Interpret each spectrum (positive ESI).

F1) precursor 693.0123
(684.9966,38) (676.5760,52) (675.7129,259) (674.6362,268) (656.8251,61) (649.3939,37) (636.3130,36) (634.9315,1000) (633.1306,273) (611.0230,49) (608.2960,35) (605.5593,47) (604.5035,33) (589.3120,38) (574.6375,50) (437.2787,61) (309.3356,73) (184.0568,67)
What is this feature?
Reads as inorganic or metal-containing ion. A better scan would help confirm this. Eluted at 84.3 min.

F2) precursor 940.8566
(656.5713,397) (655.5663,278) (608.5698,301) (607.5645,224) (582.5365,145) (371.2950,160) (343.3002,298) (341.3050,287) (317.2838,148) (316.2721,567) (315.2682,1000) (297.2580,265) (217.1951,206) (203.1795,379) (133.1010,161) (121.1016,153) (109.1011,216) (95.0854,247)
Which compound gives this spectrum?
By mass alone: 133.1010 C10H13+, 121.1016 C9H13+, 109.1011 C8H13+, 95.0854 C7H11+. Formula: undetermined. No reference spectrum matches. Eluted at 72.3 min.

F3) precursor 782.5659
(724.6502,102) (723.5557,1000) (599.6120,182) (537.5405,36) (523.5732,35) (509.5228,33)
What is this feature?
Probably PC 34:1, C42H82NO8P, as [M+Na]+. A better scan would help confirm this. Eluted at 85.5 min.
Assigned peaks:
  599.6120 = C40H80NaO+

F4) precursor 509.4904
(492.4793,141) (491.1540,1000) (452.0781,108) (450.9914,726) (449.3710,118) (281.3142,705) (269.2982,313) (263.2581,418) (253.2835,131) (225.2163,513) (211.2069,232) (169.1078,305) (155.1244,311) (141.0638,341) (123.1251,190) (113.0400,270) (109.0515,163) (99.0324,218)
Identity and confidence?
By mass alone: 169.1078 C7H13N4O+. Formula: undetermined. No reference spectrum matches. Eluted at 71.0 min.

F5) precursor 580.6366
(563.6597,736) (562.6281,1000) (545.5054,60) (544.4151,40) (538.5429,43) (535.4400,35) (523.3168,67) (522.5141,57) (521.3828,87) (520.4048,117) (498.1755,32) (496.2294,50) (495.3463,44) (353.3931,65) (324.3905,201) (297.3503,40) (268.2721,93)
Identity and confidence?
Ion formula probably C39H82NO+. Eluted at 78.1 min.

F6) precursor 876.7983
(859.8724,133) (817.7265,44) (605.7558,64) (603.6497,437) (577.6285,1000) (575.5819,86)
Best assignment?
Ion C55H106NO6+, likely [M+NH4]+ of C55H102O6; structure open. Class: Glycerolipids. A better scan would help confirm this. Eluted at 79.3 min.
Assigned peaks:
  817.7265 = C52H97O6+ (loss of C3H9N)
  577.6285 = C40H81O+

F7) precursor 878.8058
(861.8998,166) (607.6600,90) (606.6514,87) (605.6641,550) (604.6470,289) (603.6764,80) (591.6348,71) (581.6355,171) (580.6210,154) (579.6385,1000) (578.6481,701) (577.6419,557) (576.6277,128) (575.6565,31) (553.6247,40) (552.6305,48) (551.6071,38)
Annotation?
Ion formula probably C55H106NO6+. What was isolated is the M+2 isotope of that ion. Eluted at 71.6 min.

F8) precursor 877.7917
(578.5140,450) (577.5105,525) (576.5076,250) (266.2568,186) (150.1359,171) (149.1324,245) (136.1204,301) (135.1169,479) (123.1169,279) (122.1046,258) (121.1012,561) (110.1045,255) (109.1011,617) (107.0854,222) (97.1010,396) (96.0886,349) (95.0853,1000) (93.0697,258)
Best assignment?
Ion formula probably C54H105N2O6+. This ion alone may not settle the call. Eluted at 70.6 min.
Assigned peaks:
  578.5140 = C36H68NO4+
  149.1324 = C11H17+
  135.1169 = C10H15+
  123.1169 = C9H15+
  121.1012 = C9H13+
  109.1011 = C8H13+
  107.0854 = C8H11+
  97.1010 = C7H13+
  95.0853 = C7H11+
  93.0697 = C7H9+

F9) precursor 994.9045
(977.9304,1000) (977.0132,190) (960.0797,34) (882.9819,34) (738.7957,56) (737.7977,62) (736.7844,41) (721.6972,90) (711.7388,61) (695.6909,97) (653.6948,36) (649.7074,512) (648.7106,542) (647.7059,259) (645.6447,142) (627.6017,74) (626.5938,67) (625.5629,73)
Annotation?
Ion formula probably C65H118NO5+. What was isolated is the M+2 isotope of that ion. Eluted at 73.3 min.

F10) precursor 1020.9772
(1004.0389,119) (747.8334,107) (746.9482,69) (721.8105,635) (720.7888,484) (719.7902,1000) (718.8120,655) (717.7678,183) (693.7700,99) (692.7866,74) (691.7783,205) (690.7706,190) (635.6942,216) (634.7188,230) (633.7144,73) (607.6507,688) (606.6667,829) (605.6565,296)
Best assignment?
Ion formula probably C65H128NO6+. What was isolated is the M+2 isotope of that ion. Eluted at 74.9 min.

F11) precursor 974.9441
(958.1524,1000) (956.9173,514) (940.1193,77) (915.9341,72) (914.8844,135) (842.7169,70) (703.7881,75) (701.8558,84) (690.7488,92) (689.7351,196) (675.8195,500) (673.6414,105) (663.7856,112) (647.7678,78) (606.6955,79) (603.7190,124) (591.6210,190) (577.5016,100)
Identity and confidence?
Ion formula probably C63H124NO5+. Eluted at 75.1 min.

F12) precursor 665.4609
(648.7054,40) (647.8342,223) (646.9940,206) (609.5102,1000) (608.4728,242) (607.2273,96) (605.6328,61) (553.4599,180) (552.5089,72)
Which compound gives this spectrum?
Ion formula probably C42H64O4P+. What was isolated is the M+2 isotope of that ion. Eluted at 85.6 min.

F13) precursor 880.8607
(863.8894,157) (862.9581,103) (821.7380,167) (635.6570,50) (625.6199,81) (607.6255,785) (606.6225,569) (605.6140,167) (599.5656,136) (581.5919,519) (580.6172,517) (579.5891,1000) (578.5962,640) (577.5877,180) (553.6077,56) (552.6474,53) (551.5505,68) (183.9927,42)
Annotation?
Ion formula probably C56H112NO5+. What was isolated is the M+2 isotope of that ion. Eluted at 73.4 min.

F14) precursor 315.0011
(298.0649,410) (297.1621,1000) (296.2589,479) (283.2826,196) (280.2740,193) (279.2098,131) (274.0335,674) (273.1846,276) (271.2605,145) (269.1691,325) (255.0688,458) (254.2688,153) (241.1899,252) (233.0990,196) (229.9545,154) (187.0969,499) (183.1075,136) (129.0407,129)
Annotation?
Reads as inorganic or metal-containing ion. A better scan would help confirm this. Eluted at 81.9 min.

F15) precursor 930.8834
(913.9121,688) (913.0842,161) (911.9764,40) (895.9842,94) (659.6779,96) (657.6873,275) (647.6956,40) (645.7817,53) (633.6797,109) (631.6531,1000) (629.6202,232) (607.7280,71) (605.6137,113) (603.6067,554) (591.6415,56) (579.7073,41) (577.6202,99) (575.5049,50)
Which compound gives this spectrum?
Ion formula probably C60H116NO5+. Eluted at 73.4 min.

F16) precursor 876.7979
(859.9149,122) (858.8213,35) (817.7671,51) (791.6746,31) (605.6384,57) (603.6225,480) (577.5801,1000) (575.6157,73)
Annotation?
Ion formula probably C55H106NO6+. Eluted at 81.0 min.
Assigned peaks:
  817.7671 = C53H101O5+ (loss of C2H5NO)
  575.6157 = C40H79O+

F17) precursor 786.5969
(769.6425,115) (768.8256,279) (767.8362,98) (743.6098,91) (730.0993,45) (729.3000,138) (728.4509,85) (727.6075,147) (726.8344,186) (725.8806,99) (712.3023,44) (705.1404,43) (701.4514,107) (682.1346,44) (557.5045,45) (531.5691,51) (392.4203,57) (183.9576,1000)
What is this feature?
Ion formula probably C44H85NO8P+. Some main peaks are unassigned, so the spectrum may be mixed. Eluted at 80.2 min.

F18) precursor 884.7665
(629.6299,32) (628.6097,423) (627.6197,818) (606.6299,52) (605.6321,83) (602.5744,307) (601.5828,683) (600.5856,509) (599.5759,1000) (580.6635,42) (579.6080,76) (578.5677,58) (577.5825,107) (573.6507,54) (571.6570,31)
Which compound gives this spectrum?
Ion formula probably C56H102NO6+. A better scan would help confirm this. Eluted at 72.0 min.

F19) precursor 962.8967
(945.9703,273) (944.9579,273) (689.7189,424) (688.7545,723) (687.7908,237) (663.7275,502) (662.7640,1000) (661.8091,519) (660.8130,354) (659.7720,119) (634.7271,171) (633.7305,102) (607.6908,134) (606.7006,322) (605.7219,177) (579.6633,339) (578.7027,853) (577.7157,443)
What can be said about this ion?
Ion formula probably C61H118NO6+. What was isolated is the M+2 isotope of that ion. Eluted at 73.1 min.

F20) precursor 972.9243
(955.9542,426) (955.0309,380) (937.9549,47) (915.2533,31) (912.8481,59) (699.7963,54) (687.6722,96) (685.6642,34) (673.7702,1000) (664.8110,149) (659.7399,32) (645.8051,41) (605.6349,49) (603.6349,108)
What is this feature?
Ion formula probably C63H122NO5+. A better scan would help confirm this. Eluted at 74.0 min.

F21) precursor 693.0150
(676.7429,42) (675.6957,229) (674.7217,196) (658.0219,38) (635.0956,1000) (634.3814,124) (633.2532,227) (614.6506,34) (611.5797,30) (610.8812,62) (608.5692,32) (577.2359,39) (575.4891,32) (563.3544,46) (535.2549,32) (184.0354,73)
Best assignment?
Reads as inorganic or metal-containing ion. A better scan would help confirm this. Eluted at 81.8 min.

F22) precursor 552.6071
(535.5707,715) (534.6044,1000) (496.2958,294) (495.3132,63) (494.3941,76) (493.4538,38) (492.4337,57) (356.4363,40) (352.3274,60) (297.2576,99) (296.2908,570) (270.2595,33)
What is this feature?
Ion formula probably C37H78NO+. A better scan would help confirm this. Eluted at 76.6 min.

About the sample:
Organism or sample type: Homo sapiens
MS platform: LTQ Orbitrap Velos
Preparation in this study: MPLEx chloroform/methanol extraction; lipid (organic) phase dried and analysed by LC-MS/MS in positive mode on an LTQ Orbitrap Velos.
Treatment: MERS-CoV delta16 mutant infection
Method: lipidomics, positive mode
Material: Calu-3 2B4 cells
Time: 0 hours
Title: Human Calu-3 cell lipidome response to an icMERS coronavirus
